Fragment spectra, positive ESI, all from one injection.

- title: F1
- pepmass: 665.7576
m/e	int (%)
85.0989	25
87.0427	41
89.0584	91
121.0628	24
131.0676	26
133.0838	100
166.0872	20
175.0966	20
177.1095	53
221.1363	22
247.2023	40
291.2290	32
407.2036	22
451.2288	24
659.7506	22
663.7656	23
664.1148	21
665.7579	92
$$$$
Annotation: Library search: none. Formula: undetermined. Eluted at 6.1 min.

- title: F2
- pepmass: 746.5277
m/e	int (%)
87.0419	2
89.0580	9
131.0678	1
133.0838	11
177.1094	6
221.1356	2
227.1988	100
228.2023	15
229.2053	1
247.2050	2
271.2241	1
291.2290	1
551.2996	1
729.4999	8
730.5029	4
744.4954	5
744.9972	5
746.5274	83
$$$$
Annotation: Ion C36H76NO14+, likely [M+NH4]+ of C36H72O14; structure open. This scan alone may not settle the call. Eluted at 6.2 min.
Assigned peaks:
  227.1988 = C14H27O2+
  729.4999 = C36H73O14+ (NH3 lost)
  746.5274 = precursor
Possible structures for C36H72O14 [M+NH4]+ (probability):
  CCCCCCCCCCCC(=O)OCCOCCOCCOCCOCCOCCOCCOCCOCCOCCOCCOCCO: 0.31
  other: 0.69

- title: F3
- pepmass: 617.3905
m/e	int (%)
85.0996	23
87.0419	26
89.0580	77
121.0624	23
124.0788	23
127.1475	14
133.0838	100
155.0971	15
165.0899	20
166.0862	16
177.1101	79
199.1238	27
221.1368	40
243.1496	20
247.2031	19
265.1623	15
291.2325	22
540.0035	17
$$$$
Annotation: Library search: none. Formula: undetermined. By mass alone: 127.1475 C9H19+. Eluted at 6.2 min.

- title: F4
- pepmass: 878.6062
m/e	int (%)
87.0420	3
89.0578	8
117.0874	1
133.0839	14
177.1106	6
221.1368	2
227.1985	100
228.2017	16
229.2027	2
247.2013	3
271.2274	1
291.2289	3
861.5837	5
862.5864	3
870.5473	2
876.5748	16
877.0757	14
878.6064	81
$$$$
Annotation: Best ion formula, uncertain: C42H88NO17+. Another ion of the same compound would help confirm this. Eluted at 6.2 min.

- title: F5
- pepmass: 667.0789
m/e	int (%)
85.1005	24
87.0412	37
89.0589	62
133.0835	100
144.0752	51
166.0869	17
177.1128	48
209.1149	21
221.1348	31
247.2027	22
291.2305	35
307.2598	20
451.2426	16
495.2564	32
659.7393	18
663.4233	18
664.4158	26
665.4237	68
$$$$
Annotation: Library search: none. Formula: undetermined. By mass alone: 166.0869 C9H12NO2+, 89.0589 C4H9O2+, 85.1005 C6H13+. Eluted at 6.1 min.

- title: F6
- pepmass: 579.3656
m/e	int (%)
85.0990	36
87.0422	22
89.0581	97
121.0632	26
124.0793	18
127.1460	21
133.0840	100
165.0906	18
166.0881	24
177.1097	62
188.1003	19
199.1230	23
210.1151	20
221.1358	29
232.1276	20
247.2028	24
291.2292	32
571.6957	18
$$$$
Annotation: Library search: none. Formula: undetermined. Eluted at 6.2 min.

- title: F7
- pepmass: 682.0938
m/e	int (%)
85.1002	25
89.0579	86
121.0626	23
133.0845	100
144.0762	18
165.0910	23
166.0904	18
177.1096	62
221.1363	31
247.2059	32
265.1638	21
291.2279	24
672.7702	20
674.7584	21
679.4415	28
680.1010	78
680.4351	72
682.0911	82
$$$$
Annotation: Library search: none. Formula: undetermined. By mass alone: 144.0762 C5H10N3O2+, 85.1002 C6H13+. Eluted at 6.1 min.

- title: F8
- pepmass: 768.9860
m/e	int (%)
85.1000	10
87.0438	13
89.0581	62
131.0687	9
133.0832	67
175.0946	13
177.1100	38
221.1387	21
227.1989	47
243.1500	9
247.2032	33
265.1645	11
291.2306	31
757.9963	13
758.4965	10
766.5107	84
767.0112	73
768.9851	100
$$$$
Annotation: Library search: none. Formula: undetermined. By mass alone: 87.0438 C4H7O2+. Eluted at 6.2 min.

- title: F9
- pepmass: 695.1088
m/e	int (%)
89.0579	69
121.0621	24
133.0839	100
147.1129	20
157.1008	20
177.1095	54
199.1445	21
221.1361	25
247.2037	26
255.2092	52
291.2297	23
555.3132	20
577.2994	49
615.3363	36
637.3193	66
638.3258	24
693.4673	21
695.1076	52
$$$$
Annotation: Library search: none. Formula: undetermined. By mass alone: 157.1008 C12H13+. Eluted at 6.1 min.

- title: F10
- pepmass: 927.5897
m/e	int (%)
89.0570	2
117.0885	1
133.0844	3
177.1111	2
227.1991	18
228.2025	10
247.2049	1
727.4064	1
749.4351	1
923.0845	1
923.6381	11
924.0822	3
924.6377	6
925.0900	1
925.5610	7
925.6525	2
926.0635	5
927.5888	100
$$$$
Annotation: Best ion formula, uncertain: C44H88NaO18+. This scan alone may not settle the call. Eluted at 6.2 min.

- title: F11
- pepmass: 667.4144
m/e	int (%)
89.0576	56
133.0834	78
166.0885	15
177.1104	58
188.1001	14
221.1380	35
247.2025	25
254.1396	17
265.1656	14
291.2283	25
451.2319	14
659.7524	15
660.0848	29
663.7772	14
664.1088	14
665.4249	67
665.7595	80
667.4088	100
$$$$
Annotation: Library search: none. Formula: undetermined. Eluted at 6.1 min.

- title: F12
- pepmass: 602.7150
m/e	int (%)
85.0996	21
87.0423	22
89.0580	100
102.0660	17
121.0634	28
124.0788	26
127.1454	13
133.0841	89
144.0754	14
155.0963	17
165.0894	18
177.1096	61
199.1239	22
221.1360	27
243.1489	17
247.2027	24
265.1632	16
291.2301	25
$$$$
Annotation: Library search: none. Formula: undetermined. Eluted at 6.2 min.

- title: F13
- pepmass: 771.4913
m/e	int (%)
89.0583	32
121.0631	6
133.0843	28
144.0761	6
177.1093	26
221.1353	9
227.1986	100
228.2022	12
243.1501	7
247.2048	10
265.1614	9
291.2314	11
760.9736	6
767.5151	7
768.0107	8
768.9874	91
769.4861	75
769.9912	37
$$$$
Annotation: Best ion formula, uncertain: C39H72NaO13+. This scan alone may not settle the call. Eluted at 6.2 min.

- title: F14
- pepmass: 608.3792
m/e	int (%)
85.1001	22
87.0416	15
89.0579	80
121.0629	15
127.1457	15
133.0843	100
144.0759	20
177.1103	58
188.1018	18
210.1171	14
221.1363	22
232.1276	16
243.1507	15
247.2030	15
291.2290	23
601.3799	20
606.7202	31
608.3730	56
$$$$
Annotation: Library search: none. Formula: undetermined. By mass alone: 144.0759 C5H10N3O2+, 85.1001 C6H13+. Eluted at 6.2 min.

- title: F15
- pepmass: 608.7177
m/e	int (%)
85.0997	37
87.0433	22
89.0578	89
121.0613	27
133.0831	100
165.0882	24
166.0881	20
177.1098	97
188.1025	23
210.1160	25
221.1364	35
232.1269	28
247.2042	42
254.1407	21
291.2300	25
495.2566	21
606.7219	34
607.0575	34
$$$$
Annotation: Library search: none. Formula: undetermined. By mass alone: 87.0433 C4H7O2+. Eluted at 6.2 min.

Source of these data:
Sample origin: Homo sapiens
Mass spectrometer: maXis impact HD
Preparation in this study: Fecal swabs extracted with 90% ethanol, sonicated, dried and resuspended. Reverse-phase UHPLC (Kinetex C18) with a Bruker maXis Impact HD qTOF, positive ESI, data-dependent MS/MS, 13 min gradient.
Extract: 90% ethanol-water
Method: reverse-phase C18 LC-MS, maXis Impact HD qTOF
Material: stool (fecal swab)
Study: American Gut Phase 1 - Metabolomics
